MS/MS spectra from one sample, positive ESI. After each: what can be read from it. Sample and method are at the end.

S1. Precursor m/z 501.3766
strong (>30%): 501.377 [C26H54NaO7+ (precursor)]
medium (5-30%): 57.070 [C4H9+] 81.070 [C6H9+] 89.060 133.086 154.086 163.076 [C10H11O2+] 227.128 [C12H19O4+] 245.138 [C12H21O5+] 315.180
Result: Tentatively 3,6,9,12,15,18-Hexaoxadotriacontan-1-ol, CCCCCCCCCCCCCCOCCOCCOCCOCCOCCOCCO or a related isomer (C26H54O7, [M+Na]+). Class: Organooxygen compounds. Another ion of the same compound would help confirm this. It comes off at 299 s.

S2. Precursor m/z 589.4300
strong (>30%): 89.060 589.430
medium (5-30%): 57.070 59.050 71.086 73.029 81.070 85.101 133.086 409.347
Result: Tentative formulas, best first: C32H61O9+ (93% of fragment height). The first would be C32H60O9 as [M+H]+. If C32H61O9+: peaks explained: 409.347 C29H45O+, 85.101 C6H13+, 81.070 C6H9+, 73.029 C3H5O2+, 71.086 C5H11+, 59.050 C3H7O+, 57.070 C4H9+. It comes off at 297 s.

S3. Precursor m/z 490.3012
strong (>30%): 113.023 [C5H5O3+] 169.086 [C9H13O3+] 315.143 [C15H23O7+]
medium (5-30%): 57.070 [C4H9+] 166.998 211.094 259.081 [C11H15O7+] 316.147 371.207 [C19H31O7+]
weak (<5%): 114.027
Result: Ion C24H44NO9+, likely [M+NH4]+ of C24H40O9; structure open. This scan alone may not settle the call. It comes off at 298 s.

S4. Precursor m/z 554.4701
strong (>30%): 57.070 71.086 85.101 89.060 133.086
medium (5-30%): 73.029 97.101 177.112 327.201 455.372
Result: Low-mass fragments fit 133.086 C6H13O3+, 97.101 C7H13+, 89.060 C4H9O2+, 85.101 C6H13+, 73.029 C3H5O2+, 71.086 C5H11+, 57.070 C4H9+. Possible markers: 133.086 (polyethylene glycol unit), 89.060 (polyethylene glycol unit). It comes off at 299 s.

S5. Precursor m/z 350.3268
strong (>30%): 89.060 151.097 [C6H15O4+]
medium (5-30%): 57.070 [C4H9+] 71.086 [C5H11+] 85.101 [C6H13+] 107.070 [C4H11O3+] 133.086 152.100 333.300 [C19H41O4+ (loss of NH3)]
weak (<5%): 90.063
Result: Tentatively 2-[2-(2-tridecoxyethoxy)ethoxy]ethanol, CCCCCCCCCCCCCOCCOCCOCCO or a related isomer (C19H40O4, [M+NH4]+). Class: Organooxygen compounds. It comes off at 297 s.
Structure candidates for C19H40O4 [M+NH4]+, most likely first: 2-[2-(2-tridecoxyethoxy)ethoxy]ethanol, CCCCCCCCCCCCCOCCOCCOCCO: 0.59; 2-[2-[2-(11-methyldodecoxy)ethoxy]ethoxy]ethanol, CC(C)CCCCCCCCCCOCCOCCOCCO: 0.07; none of these: 0.34

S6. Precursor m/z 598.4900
strong (>30%): 57.070 [C4H9+] 71.086 [C5H11+] 85.101 [C6H13+] 89.060 133.086 483.368
medium (5-30%): 73.029 [C3H5O2+] 97.101 [C7H13+] 125.096 [C8H13O+] 227.128 [C12H19O4+]
Result: Tentatively CCCCCCCCCCCCCCCOCCOCCOCCOCCOCCOCCOCCOCCO or a related isomer (C31H64O9, [M+NH4]+). Class: Organooxygen compounds. It comes off at 298 s.
Structure candidates for C31H64O9 [M+NH4]+, most likely first: CCCCCCCCCCCCCCCOCCOCCOCCOCCOCCOCCOCCOCCO: 0.32; CC(C)CCCC(C)CCCC(C)CCOCCOCCOCCOCCOCCOCCOCCOCCO: 0.06; none of these: 0.62

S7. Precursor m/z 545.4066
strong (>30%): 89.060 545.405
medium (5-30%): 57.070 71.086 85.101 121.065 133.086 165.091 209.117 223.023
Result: Low-mass fragments fit 133.086 C6H13O3+, 121.065 C8H9O+, 89.060 C4H9O2+, 85.101 C6H13+, 71.086 C5H11+, 57.070 C4H9+. Possible markers: 133.086 (polyethylene glycol unit), 89.060 (polyethylene glycol unit). It comes off at 298 s.

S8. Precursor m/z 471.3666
strong (>30%): 69.070 [C5H9+] 95.085 [C7H11+] 97.065 [C6H9O+] 125.060 [C7H9O2+] 143.070 [C7H11O3+] 149.060 [C9H9O2+] 227.144 [C16H19O+] 245.154 [C16H21O2+] 453.335 471.366 [C27H51O6+ (precursor)]
Result: Tentative composition C27H51O6+. Another ion of the same compound would help confirm this. It comes off at 297 s.

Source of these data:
Species: Homo sapiens
Instrument: Q Exactive
Sample metadata: extract: ethanol-water (9:1); time: day 4; material: arm skin swab; method: C18 reverse phase, positive ESI, Q Exactive
Accession: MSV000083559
